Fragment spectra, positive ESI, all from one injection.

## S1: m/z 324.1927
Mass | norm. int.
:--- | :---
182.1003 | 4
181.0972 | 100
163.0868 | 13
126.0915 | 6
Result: Formula candidates: C16H26N3O4+, score 0.13. By mass alone: 126.0915 C7H12NO+. RT 2.6 min.

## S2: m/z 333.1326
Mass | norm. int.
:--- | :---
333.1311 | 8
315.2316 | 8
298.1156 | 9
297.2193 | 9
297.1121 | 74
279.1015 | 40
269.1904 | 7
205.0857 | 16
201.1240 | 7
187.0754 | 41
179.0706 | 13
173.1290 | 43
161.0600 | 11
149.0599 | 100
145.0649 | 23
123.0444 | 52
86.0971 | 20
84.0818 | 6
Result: Precursor loses 2 H2O to 297.1121, 3 H2O to 279.1015, C6H10O4 to 187.0754. By mass alone: 173.1290 C8H17N2O2+, 123.0444 C7H7O2+, 86.0971 C5H12N+. Possible markers: 86.0971 (leucine or isoleucine immonium). RT 2.6 min.

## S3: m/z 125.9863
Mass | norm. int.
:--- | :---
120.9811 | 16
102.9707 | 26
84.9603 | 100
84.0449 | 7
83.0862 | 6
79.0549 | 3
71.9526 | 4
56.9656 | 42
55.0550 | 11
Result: Likely calcium adduct ion: CaC3H4NO2+. RT 2.7 min.

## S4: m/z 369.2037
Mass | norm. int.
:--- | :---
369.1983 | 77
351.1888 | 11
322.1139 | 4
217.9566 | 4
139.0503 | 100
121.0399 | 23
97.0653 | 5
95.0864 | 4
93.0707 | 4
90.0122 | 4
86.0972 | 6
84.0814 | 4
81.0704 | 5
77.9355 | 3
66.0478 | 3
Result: Formula candidates: C19H25N6O2+, score 0.26. By mass alone: 139.0503 C6H7N2O2+, 97.0653 C6H9O+, 86.0972 C5H12N+. RT 2.7 min.

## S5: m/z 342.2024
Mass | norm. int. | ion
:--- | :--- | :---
342.2010 | 100 | C16H28N3O5+ precursor
339.2644 | 7 | 
307.0462 | 7 | 
234.7704 | 6 | 
229.1547 | 25 | C11H21N2O3+
213.0045 | 6 | 
151.9734 | 6 | 
132.0772 | 39 | C4H10N3O2+
111.9862 | 6 | 
90.0552 | 10 | C3H8NO2+
86.0970 | 11 | C5H12N+
70.0658 | 29 | C4H8N+
Result: Ion formula probably C16H28N3O5+. This ion alone may not settle the call. RT 2.7 min.

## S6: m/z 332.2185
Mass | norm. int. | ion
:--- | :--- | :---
266.9937 | 4 | 
238.0100 | 3 | 
219.1352 | 5 | C9H19N2O4+
201.1233 | 19 | C9H17N2O3+
174.1322 | 4 | 
173.1285 | 100 | C8H17N2O2+
147.1165 | 4 | 
145.1014 | 4 | 
132.1023 | 7 | C6H14NO2+
130.0864 | 6 | C6H12NO2+
87.0559 | 8 | C3H7N2O+
86.0970 | 40 | C5H12N+
85.0401 | 7 | C3H5N2O+
84.0814 | 4 | C5H10N+
70.0660 | 3 | 
60.0452 | 3 | 
Result: [M+H]+ of C15H29N3O5; a weak lead is Ser-Ile-Leu, CCC(C)C(NC(=O)C(N)CO)C(=O)NC(CC(C)C)C(=O)O or something close to it. RT 2.7 min.
Structure candidates for C15H29N3O5 [M+H]+, most likely first: Ser-Ile-Ile, CCC(C)C(NC(=O)C(NC(=O)C(N)CO)C(C)CC)C(=O)O 16%; Ser-Ile-Leu, CCC(C)C(NC(=O)C(N)CO)C(=O)NC(CC(C)C)C(=O)O 10%; Ser-Leu-Leu, CC(C)CC(NC(=O)C(CC(C)C)NC(=O)C(N)CO)C(=O)O 4%; Ser-Leu-Ile, CCC(C)C(NC(=O)C(CC(C)C)NC(=O)C(N)CO)C(=O)O 4%; not listed 66%

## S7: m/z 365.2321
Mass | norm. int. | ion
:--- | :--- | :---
365.2326 | 100 | C21H33O5+ precursor
347.2230 | 17 | C21H31O4+ (loss of H2O)
329.2106 | 58 | C21H29O3+ (loss of 2 H2O)
311.2008 | 73 | C21H27O2+ (loss of 3 H2O)
301.2155 | 13 | 
299.2015 | 14 | C20H27O2+ (loss of CH6O3)
283.2051 | 19 | 
265.1952 | 15 | C20H25+
171.1170 | 16 | C13H15+
145.1011 | 16 | C11H13+
143.0860 | 12 | C11H11+
133.1012 | 14 | C10H13+
131.0858 | 13 | C10H11+
123.0809 | 12 | C8H11O+
119.0858 | 14 | C9H11+
107.0861 | 12 | C8H11+
95.0862 | 17 | C7H11+
81.0705 | 15 | C6H9+
Result: Likely formula C21H32O5 ([M+H]+, ion C21H33O5+). RT 2.8 min.
Structure candidates for C21H32O5 [M+H]+, most likely first: 3a,11b,21-Trihydroxy-20-oxo-5b-pregnan-18-al, CC12CCC(O)CC1CCC1C2C(O)CC2(C=O)C(C(=O)CO)CCC12 27%; Tetrahydrocortisone, CC12CCC(O)CC1CCC1C2C(=O)CC2(C)C1CCC2(O)C(=O)CO 16%; Tetrahydroaldosterone, CC12CCC(O)CC1CCC1C2C2CC3(C(O)O2)C(C(=O)CO)CCC13 5%; not listed 52%

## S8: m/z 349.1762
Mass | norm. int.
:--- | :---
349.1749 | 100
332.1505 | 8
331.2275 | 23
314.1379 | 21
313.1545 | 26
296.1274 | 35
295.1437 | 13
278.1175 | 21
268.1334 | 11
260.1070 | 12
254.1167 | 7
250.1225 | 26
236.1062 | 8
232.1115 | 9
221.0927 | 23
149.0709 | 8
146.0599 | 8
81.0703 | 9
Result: Reads as metal adduct ion. RT 2.8 min.

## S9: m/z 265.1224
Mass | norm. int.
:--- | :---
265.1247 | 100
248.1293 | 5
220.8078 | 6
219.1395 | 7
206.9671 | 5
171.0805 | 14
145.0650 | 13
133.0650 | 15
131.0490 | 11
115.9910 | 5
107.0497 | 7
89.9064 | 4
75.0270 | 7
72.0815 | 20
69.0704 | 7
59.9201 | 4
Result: Possibly a dimer of the ion at 133.0650. By mass alone: 107.0497 C7H7O+, 72.0815 C4H10N+, 69.0704 C5H9+. RT 2.8 min.

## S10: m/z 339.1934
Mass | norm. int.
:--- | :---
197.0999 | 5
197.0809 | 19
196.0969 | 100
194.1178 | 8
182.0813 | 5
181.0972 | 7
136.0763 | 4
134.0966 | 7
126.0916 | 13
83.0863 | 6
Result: By mass alone: 134.0966 C9H12N+, 126.0916 C7H12NO+, 83.0863 C6H11+. RT 2.8 min.

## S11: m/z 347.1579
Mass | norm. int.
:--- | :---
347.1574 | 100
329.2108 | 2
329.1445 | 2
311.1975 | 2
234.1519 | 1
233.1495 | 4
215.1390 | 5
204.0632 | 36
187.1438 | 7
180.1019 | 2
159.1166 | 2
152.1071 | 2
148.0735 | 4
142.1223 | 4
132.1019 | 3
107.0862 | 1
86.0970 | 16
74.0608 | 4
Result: Formula candidates: C16H24N2NaO5+, score 0.30. By mass alone: 159.1166 C12H15+, 152.1071 C9H14NO+, 132.1019 C6H14NO2+, 86.0970 C5H12N+. Possible markers: 86.0970 (leucine or isoleucine immonium). RT 2.8 min.

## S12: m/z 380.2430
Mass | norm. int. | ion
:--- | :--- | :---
380.2444 | 100 | C21H34NO5+ precursor
362.2348 | 4 | 
340.6741 | 2 | 
274.2002 | 2 | 
260.1856 | 33 | C13H26NO4+
242.1749 | 10 | C13H24NO3+
231.1793 | 4 | 
230.1752 | 41 | C12H24NO3+
224.1648 | 6 | C13H22NO2+
212.1649 | 6 | C12H22NO2+
194.1534 | 3 | C12H20NO+
187.1443 | 4 | 
184.0975 | 3 | C9H14NO3+
172.1341 | 3 | C9H18NO2+
168.8368 | 2 | 
94.0660 | 4 | C6H8N+
91.0547 | 9 | C7H7+
86.0973 | 4 | C5H12N+
Result: Ion formula probably C21H34NO5+. This scan alone may not settle the call. RT 2.8 min.

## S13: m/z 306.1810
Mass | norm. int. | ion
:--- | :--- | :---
306.1810 | 100 | C16H24N3O3+ precursor
289.1542 | 39 | C16H21N2O3+ (loss of NH3)
289.1054 | 12 | 
288.1270 | 6 | 
271.1441 | 6 | C16H19N2O2+ (loss of H2O + NH3)
261.1595 | 6 | C15H21N2O2+ (loss of CH3NO)
260.1141 | 5 | 
232.1205 | 5 | C13H16N2O2+•
228.1057 | 6 | 
201.0944 | 12 | 
181.0974 | 6 | C9H13N2O2+
180.1028 | 9 | C10H14NO2+
169.0971 | 6 | C8H13N2O2+
167.0818 | 27 | C8H11N2O2+
164.0707 | 5 | C9H10NO2+
149.0710 | 12 | C8H9N2O+
146.0273 | 13 | 
138.0915 | 15 | C8H12NO+
Result: Ion formula probably C16H24N3O3+. This scan alone may not settle the call. RT 2.8 min.

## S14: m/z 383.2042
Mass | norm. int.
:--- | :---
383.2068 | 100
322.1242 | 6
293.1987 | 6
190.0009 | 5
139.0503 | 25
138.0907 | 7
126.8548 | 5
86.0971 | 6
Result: By mass alone: 139.0503 C6H7N2O2+, 86.0971 C5H12N+. Possible markers: 86.0971 (leucine or isoleucine immonium). RT 2.9 min.

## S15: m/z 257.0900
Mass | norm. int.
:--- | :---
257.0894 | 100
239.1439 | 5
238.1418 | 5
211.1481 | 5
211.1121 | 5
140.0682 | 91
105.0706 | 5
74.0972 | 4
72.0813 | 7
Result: Ion formula C12H14N2NaO3+; adduct and structure open. This ion alone may not settle the call. RT 2.9 min.

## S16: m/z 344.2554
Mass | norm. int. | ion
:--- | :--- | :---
245.1858 | 8 | C12H25N2O3+ (loss of C5H9NO)
213.1597 | 31 | C11H21N2O2+
186.1686 | 4 | 
185.1649 | 76 | C10H21N2O+
86.0970 | 100 | C5H12N+
72.0815 | 61 | C4H10N+
Result: [M+H]+ of C17H33N3O4; a weak lead is Val-Leu-Ile, CCC(C)C(NC(=O)C(CC(C)C)NC(=O)C(N)C(C)C)C(=O)O or something close to it. RT 2.9 min.
Structure candidates for C17H33N3O4 [M+H]+, most likely first: Val-Ile-Ile, CCC(C)C(NC(=O)C(NC(=O)C(N)C(C)C)C(C)CC)C(=O)O 6%; Val-Ile-Leu, CCC(C)C(NC(=O)C(N)C(C)C)C(=O)NC(CC(C)C)C(=O)O 4%; Val-Leu-Ile, CCC(C)C(NC(=O)C(CC(C)C)NC(=O)C(N)C(C)C)C(=O)O 3%; not listed 87%

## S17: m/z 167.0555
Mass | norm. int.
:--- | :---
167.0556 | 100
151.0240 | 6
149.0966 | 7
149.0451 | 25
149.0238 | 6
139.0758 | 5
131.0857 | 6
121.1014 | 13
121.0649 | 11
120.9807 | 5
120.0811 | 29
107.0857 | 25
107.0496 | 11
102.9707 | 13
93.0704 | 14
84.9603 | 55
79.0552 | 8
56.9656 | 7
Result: Ion formula probably C6H7N4O2+. This scan alone may not settle the call. RT 2.9 min.

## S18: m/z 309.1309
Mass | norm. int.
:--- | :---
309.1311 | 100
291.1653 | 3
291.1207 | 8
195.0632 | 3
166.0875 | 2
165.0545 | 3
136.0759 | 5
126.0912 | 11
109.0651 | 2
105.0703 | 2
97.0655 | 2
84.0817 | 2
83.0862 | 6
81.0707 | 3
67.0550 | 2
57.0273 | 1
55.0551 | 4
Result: Precursor loses H2O to 291.1207. By mass alone: 136.0759 C8H10NO+, 126.0912 C7H12NO+, 109.0651 C7H9O+, 105.0703 C8H9+, 97.0655 C6H9O+, 83.0862 C6H11+. Possible markers: 136.0759 (tyrosine immonium). RT 2.9 min.

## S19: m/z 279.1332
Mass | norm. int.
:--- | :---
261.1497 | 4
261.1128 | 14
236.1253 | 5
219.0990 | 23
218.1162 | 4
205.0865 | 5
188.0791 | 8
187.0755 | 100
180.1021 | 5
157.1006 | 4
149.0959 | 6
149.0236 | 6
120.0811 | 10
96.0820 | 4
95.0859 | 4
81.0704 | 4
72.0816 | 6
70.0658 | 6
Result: Formula candidates: C14H19N2O4+, score 0.25. By mass alone: 120.0811 C8H10N+, 70.0658 C4H8N+. RT 2.9 min.

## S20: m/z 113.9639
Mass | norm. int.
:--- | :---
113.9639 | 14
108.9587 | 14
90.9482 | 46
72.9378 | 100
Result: Likely iron adduct ion: FeC2H4NO+. RT 2.9 min.

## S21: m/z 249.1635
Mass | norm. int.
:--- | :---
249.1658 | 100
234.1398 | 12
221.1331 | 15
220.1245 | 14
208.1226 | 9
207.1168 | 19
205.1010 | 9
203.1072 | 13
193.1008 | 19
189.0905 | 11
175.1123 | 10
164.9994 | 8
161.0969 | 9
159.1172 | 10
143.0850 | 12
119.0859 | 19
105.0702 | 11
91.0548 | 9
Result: Precursor loses C2H4 to 221.1331, C3H6 to 207.1168, C4H8 to 193.1008. By mass alone: 159.1172 C12H15+, 119.0859 C9H11+, 105.0702 C8H9+, 91.0548 C7H7+. Possible markers: 91.0548 (benzyl or tropylium). RT 2.9 min.

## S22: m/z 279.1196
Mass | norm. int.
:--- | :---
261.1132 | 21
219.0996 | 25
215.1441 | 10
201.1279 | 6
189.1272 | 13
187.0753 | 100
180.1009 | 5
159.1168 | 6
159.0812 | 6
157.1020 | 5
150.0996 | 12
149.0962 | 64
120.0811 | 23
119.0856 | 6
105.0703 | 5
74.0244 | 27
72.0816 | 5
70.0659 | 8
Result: Precursor loses C2H4O2 to 219.0996. By mass alone: 149.0962 C10H13O+, 119.0856 C9H11+, 105.0703 C8H9+, 74.0244 C2H4NO2+, 70.0659 C4H8N+. RT 2.9 min.

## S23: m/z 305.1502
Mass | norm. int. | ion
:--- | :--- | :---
270.1835 | 5 | 
269.1901 | 16 | 
251.1799 | 7 | 
185.1327 | 9 | C14H17+
182.0816 | 14 | C9H12NO3+
181.1038 | 7 | 
180.1018 | 49 | C10H14NO2+
164.0704 | 100 | C9H10NO2+
161.0961 | 7 | C11H13O+
159.1171 | 13 | C12H15+
152.0701 | 10 | C8H10NO2+
145.1012 | 9 | C11H13+
143.0855 | 6 | C11H11+
136.0759 | 27 | C8H10NO+
124.0760 | 9 | C7H10NO+
123.0802 | 6 | C8H11O+
121.1009 | 6 | C9H13+
81.0703 | 7 | C6H9+
Result: Ion formula C16H21N2O4+; adduct and structure open. This scan alone may not settle the call. RT 3.0 min.

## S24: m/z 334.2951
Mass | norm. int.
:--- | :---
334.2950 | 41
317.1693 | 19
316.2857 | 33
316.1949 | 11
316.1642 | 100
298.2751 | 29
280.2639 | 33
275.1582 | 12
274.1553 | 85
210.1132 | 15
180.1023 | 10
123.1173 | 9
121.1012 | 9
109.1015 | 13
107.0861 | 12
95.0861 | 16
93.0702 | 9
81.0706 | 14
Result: Ion formula probably C18H40NO4+. This spectrum alone may not be enough to confirm it. RT 3.0 min.

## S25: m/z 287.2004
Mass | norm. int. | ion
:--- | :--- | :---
287.2003 | 100 | C19H27O2+ precursor
269.1894 | 63 | 
251.1786 | 16 | 
241.1950 | 20 | C18H25+ (loss of CH2O2)
227.1794 | 13 | C17H23+ (loss of C2H4O2)
213.1640 | 13 | C16H21+ (loss of C3H6O2)
195.1168 | 13 | 
164.0707 | 15 | 
159.1170 | 19 | C12H15+
157.1011 | 14 | C12H13+
147.1169 | 16 | C11H15+
145.1013 | 24 | C11H13+
133.1016 | 14 | C10H13+
121.1010 | 15 | C9H13+
119.0861 | 13 | C9H11+
109.1017 | 13 | C8H13+
107.0859 | 25 | C8H11+
95.0861 | 18 | C7H11+
Result: Ion formula C19H27O2+; adduct and structure open. RT 3.0 min.
Structure candidates for C19H26O2 [M+H]+, most likely first: CC12CCC3C(CC=C4CCCCC43C)C1CC(=O)C2=O 6%; CC12CCC3C(CC=C4CCCC(=O)C43C)C1CCC2=O 4%; not listed 90%

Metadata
Sample origin: Rattus norvegicus
MS platform: Q Exactive
Latitude and longitude as deposited: 42.06 N, 87.67 W
Treatment: control diet
Method: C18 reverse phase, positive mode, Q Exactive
Material: feces
Extract: methanol-water methanol-water (1:1)
Strain: Sprague Dawley
Time: time point 2
Dataset: ONR Primary - Stool and Plasma
Keywords: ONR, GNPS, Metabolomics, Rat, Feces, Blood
